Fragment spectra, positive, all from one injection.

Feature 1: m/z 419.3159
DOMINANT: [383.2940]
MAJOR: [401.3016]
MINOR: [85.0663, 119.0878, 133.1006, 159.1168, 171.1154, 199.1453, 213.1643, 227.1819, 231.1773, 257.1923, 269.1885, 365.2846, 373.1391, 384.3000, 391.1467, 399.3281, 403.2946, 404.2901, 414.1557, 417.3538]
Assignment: C26H43O4+; most likely C26H42O4 as [M+H]+. No structure assigned. RT = 298 s

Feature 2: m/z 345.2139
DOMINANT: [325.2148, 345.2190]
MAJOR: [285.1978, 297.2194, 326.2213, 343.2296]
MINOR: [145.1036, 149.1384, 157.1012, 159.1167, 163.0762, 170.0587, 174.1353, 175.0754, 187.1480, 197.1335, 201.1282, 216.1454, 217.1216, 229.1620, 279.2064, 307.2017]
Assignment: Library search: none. No formula scored well. By mass alone: 174.1353 C6H16N5O+, 159.1167 C12H15+. RT = 291 s

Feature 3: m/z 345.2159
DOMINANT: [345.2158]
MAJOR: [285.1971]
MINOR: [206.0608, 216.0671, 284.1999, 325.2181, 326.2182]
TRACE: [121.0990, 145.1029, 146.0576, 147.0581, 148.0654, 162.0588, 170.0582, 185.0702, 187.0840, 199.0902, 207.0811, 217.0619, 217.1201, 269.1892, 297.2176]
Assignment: Best ion formula, uncertain: C20H29N2O3+. A better scan would help confirm this. RT = 290 s

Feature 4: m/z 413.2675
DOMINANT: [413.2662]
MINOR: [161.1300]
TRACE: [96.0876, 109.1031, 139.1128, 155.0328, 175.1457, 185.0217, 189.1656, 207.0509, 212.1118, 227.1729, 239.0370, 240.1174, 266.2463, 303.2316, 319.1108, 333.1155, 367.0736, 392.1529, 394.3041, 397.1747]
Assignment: Best ion formula, uncertain: C24H38NaO4+. A better scan would help confirm this. RT = 289 s

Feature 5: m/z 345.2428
DOMINANT: [299.2355, 327.2305]
MAJOR: [253.1952 [C19H25+], 271.2058 [C19H27O+], 345.2422 [C22H33O3+ (precursor)]]
MINOR: [119.0845 [C9H11+], 145.1009 [C11H13+], 147.1164 [C11H15+], 159.1168 [C12H15+], 171.1164 [C13H15+], 173.1326 [C13H17+], 201.1629 [C15H21+], 219.1381 [C14H19O2+], 229.1953 [C17H25+], 269.1907 [C19H25O+], 272.2082, 281.2267 [C21H29+], 309.2208 [C22H29O+], 325.2195, 328.2365]
TRACE: [169.1031, 254.1984]
Assignment: The ion is C22H33O3+. (p = 1.00). RT = 292 s

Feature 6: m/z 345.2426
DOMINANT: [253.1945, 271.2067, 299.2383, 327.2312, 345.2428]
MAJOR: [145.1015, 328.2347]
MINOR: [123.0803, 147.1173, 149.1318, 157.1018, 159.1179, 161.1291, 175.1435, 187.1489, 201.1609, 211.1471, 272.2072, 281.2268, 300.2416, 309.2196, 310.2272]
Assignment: The ion is C22H33O3+. RT = 293 s

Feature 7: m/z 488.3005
DOMINANT: [488.3014 [C28H42NO6+ (precursor)]]
MAJOR: [396.2895 [C26H38NO2+], 442.2949 [C27H40NO4+]]
MINOR: [397.2909, 443.3005, 470.2883]
TRACE: [131.0849 [C10H11+], 133.0984, 162.1287, 185.1310, 190.1228 [C12H16NO+], 205.1276, 211.1399, 269.1866, 339.1997, 378.2725, 398.3012, 404.2820, 424.2829 [C24H40O6+•], 425.3009, 444.3082, 465.7170]
Assignment: C28H42NO6+; most likely C28H41NO6 as [M+H]+. No structure assigned. (p = 0.82). RT = 300 s

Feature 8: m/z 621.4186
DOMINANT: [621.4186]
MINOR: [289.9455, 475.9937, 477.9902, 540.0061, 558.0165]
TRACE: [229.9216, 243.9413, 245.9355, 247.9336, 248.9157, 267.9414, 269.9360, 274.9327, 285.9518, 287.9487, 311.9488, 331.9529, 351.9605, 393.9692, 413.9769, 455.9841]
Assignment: Best ion formula, uncertain: C30H62NaO11+. This ion alone may not settle the call. RT = 299 s

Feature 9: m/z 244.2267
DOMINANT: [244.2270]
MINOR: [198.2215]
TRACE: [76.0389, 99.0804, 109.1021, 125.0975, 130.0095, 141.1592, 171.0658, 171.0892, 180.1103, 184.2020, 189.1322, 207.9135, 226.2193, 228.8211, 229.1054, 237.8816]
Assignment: Best ion formula, uncertain: C14H30NO2+. RT = 291 s

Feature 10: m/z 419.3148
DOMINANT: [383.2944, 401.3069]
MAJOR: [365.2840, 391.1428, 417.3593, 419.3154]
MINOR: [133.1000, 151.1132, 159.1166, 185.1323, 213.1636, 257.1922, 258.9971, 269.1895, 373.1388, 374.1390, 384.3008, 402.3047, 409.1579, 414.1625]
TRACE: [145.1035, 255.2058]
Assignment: C26H43O4+; most likely C26H42O4 as [M+H]+. No structure assigned. RT = 297 s

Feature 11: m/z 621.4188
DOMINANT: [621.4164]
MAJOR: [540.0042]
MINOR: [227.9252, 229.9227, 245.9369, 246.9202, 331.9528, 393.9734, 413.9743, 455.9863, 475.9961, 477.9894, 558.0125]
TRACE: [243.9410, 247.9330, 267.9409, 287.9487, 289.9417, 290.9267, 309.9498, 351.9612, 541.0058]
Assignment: Best ion formula, uncertain: C30H62NaO11+. This ion alone may not settle the call. Much of the strong signal is not assigned to this ion. RT = 299 s

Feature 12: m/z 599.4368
DOMINANT: [117.0900 [C6H13O2+], 175.1332 [C9H19O3+]]
MINOR: [173.1160, 176.1353, 233.1715, 291.2158 [C15H31O5+], 299.1703 [C12H27O8+], 310.2233, 349.2549]
TRACE: [117.0644, 118.0930, 159.1375 [C9H19O2+], 215.1336, 313.1989, 317.1775, 386.2289, 410.2519, 431.2448, 460.3218, 480.2808, 483.3599, 597.3018]
Assignment: Tentatively PPG (10), CC(O)COC(C)COC(C)COC(C)COC(C)COC(C)COC(C)COC(C)COC(C)COC(C)CO (C30H62O11, [M+H]+). (p = 0.60). RT = 298 s.
Candidates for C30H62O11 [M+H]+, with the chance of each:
  PPG (10), CC(O)COC(C)COC(C)COC(C)COC(C)COC(C)COC(C)COC(C)COC(C)COC(C)CO 60%
  CC(O)COC(C)COC(C)COC(C)COC(C)COCC(C)OCC(C)OCC(C)OCC(C)OCC(C)O 18%
  not listed 22%

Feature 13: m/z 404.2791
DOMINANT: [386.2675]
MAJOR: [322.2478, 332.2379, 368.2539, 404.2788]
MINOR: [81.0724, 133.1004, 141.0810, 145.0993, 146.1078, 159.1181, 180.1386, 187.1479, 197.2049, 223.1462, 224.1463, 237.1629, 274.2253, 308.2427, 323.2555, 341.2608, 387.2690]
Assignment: The ion is C24H38NO4+. RT = 295 s

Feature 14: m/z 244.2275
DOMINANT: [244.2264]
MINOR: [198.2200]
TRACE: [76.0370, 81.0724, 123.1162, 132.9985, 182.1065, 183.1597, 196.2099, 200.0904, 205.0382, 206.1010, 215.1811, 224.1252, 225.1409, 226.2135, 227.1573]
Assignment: Best ion formula, uncertain: C14H30NO2+. A better scan would help confirm this. RT = 288 s

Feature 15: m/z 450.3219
DOMINANT: [414.3002 [C26H40NO3+]]
MINOR: [339.2706, 415.3046, 432.3118 [C26H42NO4+]]
TRACE: [133.0649, 133.1015, 143.0884, 157.1082, 161.1344, 163.1500, 189.1631, 199.1463, 213.1651, 219.0870, 227.1807, 229.1662, 283.1859, 321.2593, 416.3111, 430.2935, 431.2950, 440.7336]
Assignment: C26H44NO5+; most likely C26H43NO5 as [M+H]+. No structure assigned. A better scan would help confirm this. (p = 0.70). RT = 290 s.
Candidates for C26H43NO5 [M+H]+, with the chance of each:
  glycodeoxycholic acid, CC(CCC(=O)NCC(=O)O)C1CCC2C3CCC4CC(O)CCC4(C)C3CC(O)C12C 23%
  Glycohyodeoxycholic acid, CC(CCC(=O)NCC(=O)O)C1CCC2C3CC(O)C4CC(O)CCC4(C)C3CCC12C 3%
  not listed 74%

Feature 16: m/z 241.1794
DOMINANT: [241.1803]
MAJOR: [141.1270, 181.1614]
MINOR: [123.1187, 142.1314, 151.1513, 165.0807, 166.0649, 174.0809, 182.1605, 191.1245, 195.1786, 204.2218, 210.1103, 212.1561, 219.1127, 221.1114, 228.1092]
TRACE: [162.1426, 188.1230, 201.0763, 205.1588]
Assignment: The ion is C14H25O3+. A better scan would help confirm this. Much of the strong signal is not assigned to this ion. RT = 293 s

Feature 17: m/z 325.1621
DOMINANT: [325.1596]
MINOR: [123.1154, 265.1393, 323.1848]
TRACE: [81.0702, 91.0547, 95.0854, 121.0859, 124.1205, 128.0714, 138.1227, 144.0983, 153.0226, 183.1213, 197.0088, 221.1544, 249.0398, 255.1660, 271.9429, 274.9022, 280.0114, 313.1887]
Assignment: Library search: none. No formula scored well. By mass alone: 121.0859 C5H13O3+, 95.0854 C7H11+, 81.0702 C6H9+. RT = 299 s

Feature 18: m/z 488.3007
DOMINANT: [442.2953 [C27H40NO4+], 488.3010 [C28H42NO6+ (precursor)]]
MAJOR: [396.2903 [C26H38NO2+]]
MINOR: [397.2848, 443.2989, 470.2977]
TRACE: [133.1003, 150.0306, 160.1146, 169.0979, 187.1498, 189.1283, 193.1032, 205.1200, 206.1624, 255.2191, 283.2047 [C20H27O+], 338.2542 [C16H36NO6+], 340.2228, 398.3031, 425.2972, 449.4316]
Assignment: C28H42NO6+; most likely C28H41NO6 as [M+H]+. No structure assigned. (p = 0.80). RT = 299 s

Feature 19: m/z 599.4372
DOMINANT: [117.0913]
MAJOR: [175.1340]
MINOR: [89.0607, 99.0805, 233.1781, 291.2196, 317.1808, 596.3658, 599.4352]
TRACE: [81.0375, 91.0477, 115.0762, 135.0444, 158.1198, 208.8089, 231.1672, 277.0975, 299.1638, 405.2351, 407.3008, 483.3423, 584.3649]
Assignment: Likely PPG (10), CC(O)COC(C)COC(C)COC(C)COC(C)COC(C)COC(C)COC(C)COC(C)COC(C)CO (C30H62O11, [M+H]+). RT = 300 s

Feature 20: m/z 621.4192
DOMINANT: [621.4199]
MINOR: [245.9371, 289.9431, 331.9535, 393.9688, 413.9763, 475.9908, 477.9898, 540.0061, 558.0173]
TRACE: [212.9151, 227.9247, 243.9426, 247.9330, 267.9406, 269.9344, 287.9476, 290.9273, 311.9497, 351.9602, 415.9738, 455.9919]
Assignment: Best ion formula, uncertain: C30H62NaO11+. This ion alone may not settle the call. Much of the strong signal is not assigned to this ion. RT = 300 s

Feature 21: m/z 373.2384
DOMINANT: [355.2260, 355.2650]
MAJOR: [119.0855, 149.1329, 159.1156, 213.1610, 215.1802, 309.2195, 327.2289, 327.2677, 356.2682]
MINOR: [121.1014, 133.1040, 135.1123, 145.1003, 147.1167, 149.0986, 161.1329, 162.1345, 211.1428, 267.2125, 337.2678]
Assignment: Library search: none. No formula scored well. By mass alone: 149.1329 C11H17+, 147.1167 C11H15+, 135.1123 C5H15N2O2+, 121.1014 C9H13+, 119.0855 C9H11+. RT = 293 s

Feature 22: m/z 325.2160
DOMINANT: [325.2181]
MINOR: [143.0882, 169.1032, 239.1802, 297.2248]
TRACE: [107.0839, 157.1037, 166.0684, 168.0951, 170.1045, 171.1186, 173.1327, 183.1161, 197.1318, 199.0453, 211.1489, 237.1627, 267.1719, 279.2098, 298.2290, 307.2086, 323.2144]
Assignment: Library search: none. No formula scored well. Mass differences fit CH2O2 to 279.2098. By mass alone: 173.1327 C13H17+. RT = 292 s

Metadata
Organism or sample type: Homo sapiens
Mass spectrometer: maXis impact HD
Extract: 90% ethanol-water
Material: stool (fecal swab)
Method: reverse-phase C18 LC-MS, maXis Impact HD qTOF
Project: American Gut Phase 1 - Metabolomics
Accession: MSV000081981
